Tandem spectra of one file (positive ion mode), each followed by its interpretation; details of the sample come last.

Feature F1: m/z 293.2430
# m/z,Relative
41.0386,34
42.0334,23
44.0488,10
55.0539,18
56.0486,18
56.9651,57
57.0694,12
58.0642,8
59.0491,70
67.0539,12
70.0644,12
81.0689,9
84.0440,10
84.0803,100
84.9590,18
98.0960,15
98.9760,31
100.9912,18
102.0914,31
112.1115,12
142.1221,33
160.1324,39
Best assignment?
Main product ions: 160.1324 C8H18NO2+, 142.1221 C8H16NO+, 102.0914 C5H12NO+, 84.0803 C5H10N+, 59.0491 C3H7O+, 41.0386 C3H5+. [M+H]+ of C14H32N2O4; best candidate, uncertain: Edetol, CC(O)CN(CCN(CC(C)O)CC(C)O)CC(C)O. Class: Organonitrogen compounds. tR 1.4 min.
Candidates for C14H32N2O4 [M+H]+, with the chance of each: Edetol, CC(O)CN(CCN(CC(C)O)CC(C)O)CC(C)O: 0.52; none of these: 0.48

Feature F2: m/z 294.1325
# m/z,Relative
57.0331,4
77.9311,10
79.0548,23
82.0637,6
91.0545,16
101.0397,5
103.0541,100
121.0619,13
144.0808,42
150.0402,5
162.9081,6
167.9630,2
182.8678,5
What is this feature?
Losses from the precursor: C8H13NO5 to 91.0545. Fragments: 144.0808 C10H10N+, 103.0541 C8H7+, 91.0545 C7H7+, 79.0548 C6H7+. Ion C15H20NO5+, likely [M+H]+ of C15H19NO5; structure open. Class: Carboxylic acids and derivatives. tR 1.9 min.

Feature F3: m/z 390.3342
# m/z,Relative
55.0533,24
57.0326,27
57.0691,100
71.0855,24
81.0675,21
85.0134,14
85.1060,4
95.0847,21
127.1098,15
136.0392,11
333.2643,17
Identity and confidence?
Main product ions: 136.0392 C7H6NO2+, 95.0847 C7H11+, 71.0855 C5H11+, 57.0691 C4H9+, 57.0326 C3H5O+, 55.0533 C4H7+. Best ion formula, uncertain: C25H44NO2+. tR 6.5 min.
Candidates for C25H44NO2 [M]+, with the chance of each: 2-pyridin-1-ium-1-ylethyl octadecanoate, CCCCCCCCCCCCCCCCCC(=O)OCC[n+]1ccccc1: 0.12; none of these: 0.88

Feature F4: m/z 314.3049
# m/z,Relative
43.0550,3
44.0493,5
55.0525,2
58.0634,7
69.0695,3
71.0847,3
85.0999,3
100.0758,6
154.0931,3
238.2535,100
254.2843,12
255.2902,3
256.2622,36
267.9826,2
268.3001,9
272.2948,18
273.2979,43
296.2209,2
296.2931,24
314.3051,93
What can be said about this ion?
Losses from the precursor: C2H2O to 272.2948, C2H4O2 to 254.2843. Assigned ions: 296.2931 C19H38NO+, 256.2622 C16H34NO+, 238.2535 C16H32N+. Ion C19H40NO2+, likely [M+H]+ of C19H39NO2; structure open. tR 5.8 min.

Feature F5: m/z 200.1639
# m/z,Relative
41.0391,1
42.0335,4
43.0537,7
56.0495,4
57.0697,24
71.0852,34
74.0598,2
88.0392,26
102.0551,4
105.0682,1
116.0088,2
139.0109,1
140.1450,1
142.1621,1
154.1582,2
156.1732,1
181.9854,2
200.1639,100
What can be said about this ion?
Fragment formulas: 88.0392 C3H6NO2+, 71.0852 C5H11+, 57.0697 C4H9+. Ion C11H22NO2+, likely [M+H]+ of C11H21NO2; structure open. tR 3.4 min.

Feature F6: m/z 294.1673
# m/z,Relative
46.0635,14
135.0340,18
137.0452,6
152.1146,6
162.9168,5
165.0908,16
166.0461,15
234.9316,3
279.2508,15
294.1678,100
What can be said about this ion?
Ion formula C14H25NNaO4+; adduct and structure open. This ion alone may not settle the call. tR 4.1 min.

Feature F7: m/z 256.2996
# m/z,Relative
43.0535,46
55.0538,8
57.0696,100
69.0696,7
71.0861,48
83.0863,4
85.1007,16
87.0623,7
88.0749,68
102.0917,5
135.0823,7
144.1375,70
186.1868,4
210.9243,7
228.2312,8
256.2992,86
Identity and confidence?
Best ion formula, uncertain: C17H38N+. Class: Organonitrogen compounds. This scan alone may not settle the call. tR 5.8 min.

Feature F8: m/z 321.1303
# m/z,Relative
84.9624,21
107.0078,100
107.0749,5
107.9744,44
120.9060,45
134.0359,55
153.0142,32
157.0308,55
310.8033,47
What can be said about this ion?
Best ion formula, uncertain: C15H22NaO6+. This scan alone may not settle the call. Much of the strong signal is not assigned to this ion. tR 2.9 min.

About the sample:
Organism: Phaeobacter piscinae
Instrument: 6540 Q-TOF LC/MS
Genotype: tdaB deletion mutant
Time: 72 h
Strain: S26
Genome: PRJNA266107
Project: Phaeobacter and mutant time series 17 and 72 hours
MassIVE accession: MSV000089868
